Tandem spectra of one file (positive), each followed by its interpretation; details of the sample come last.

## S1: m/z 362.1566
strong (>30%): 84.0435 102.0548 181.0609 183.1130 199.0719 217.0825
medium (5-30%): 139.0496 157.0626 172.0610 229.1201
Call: Tentatively Asp-Glu-Val, CC(C)C(NC(=O)C(CCC(=O)O)NC(=O)C(N)CC(=O)O)C(=O)O or a related isomer (C14H23N3O8, [M+H]+). Retention 83 s.
Ranked candidates for C14H23N3O8 [M+H]+: Asp-Glu-Val, CC(C)C(NC(=O)C(CCC(=O)O)NC(=O)C(N)CC(=O)O)C(=O)O: 62% | Glu-Asp-Val, CC(C)C(NC(=O)C(CC(=O)O)NC(=O)C(N)CCC(=O)O)C(=O)O: 5% | not listed: 33%
Fragment ions: m/z 229.1201 C13H15N3O+• | m/z 217.0825 C8H13N2O5+ | m/z 199.0719 C8H11N2O4+ | m/z 183.1130 C9H15N2O2+ | m/z 181.0609 C8H9N2O3+ | m/z 172.0610 C7H10NO4+ | m/z 157.0626 C9H7N3+• | m/z 139.0496 C6H7N2O2+ | m/z 102.0548 C4H8NO2+ | m/z 84.0435 C4H6NO+

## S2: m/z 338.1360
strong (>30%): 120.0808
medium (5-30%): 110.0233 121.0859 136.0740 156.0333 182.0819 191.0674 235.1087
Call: Small ions: 120.0808 C8H10N+, 110.0233 C5H4NO2+. Possible markers: 120.0808 (phenylalanine immonium). Formula: undetermined. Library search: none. Retention 112 s.

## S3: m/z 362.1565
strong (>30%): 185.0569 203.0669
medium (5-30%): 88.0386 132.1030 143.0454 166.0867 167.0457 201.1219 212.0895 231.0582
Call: Ion formula C14H24N3O8+; adduct and structure open. Class: Polypeptides. Retention 154 s.
Fragment ions: m/z 203.0669 C7H11N2O5+ | m/z 167.0457 C7H7N2O3+ | m/z 166.0867 C9H12NO2+ | m/z 143.0454 C5H7N2O3+ | m/z 88.0386 C3H6NO2+

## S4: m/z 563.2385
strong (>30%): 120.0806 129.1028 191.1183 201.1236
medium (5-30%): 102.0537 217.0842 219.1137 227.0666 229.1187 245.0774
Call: Small ions: 129.1028 C6H13N2O+, 120.0806 C8H10N+. Possible markers: 120.0806 (phenylalanine immonium). Formula: undetermined. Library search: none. Retention 193 s.

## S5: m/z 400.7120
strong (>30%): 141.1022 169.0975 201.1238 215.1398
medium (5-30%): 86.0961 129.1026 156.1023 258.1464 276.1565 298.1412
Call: Small ions: 156.1023 C8H14NO2+, 129.1026 C6H13N2O+, 86.0961 C5H12N+. Possible markers: 86.0961 (leucine or isoleucine immonium). Formula: undetermined. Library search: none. Retention 196 s.

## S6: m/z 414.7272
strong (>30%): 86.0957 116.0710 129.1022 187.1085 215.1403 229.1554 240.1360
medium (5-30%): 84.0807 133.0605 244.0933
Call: Small ions: 116.0710 C5H10NO2+, 86.0957 C5H12N+, 84.0807 C5H10N+. Possible markers: 84.0807 (lysine or pipecolate immonium). Formula: undetermined. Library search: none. Retention 202 s.

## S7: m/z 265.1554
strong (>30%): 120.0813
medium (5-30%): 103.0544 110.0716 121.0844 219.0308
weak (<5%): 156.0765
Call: [M+H]+ of C14H20N2O3; probably Phenylalanylvaline, CC(C)C(NC(=O)C(N)Cc1ccccc1)C(=O)O or a near isomer. Class: Carboxylic acids and derivatives. Retention 206 s.
Ranked candidates for C14H20N2O3 [M+H]+: Phenylalanylvaline, CC(C)C(NC(=O)C(N)Cc1ccccc1)C(=O)O: 76% | not listed: 24%
Fragment ions: m/z 120.0813 C8H10N+ | m/z 103.0544 C8H7+

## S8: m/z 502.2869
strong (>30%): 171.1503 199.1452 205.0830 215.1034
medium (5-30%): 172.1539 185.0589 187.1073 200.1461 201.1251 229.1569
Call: Tentative composition C22H40N5O8+. This ion alone may not settle the call. Retention 207 s.
Fragment ions: m/z 229.1569 C14H19N3+• | m/z 215.1034 C9H15N2O4+ | m/z 205.0830 C7H13N2O5+ | m/z 201.1251 C12H15N3+• | m/z 199.1452 C10H19N2O2+ | m/z 187.1073 C8H15N2O3+ | m/z 185.0589 C12H9O2+

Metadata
Organism or sample type: Kyphosus vaigiensis
Acquired on: maXis
Preparation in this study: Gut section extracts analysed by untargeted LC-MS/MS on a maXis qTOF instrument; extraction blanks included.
Run details: material: gut (foregut or midgut); treatment: Sargassum diet; setting: farmed
Project: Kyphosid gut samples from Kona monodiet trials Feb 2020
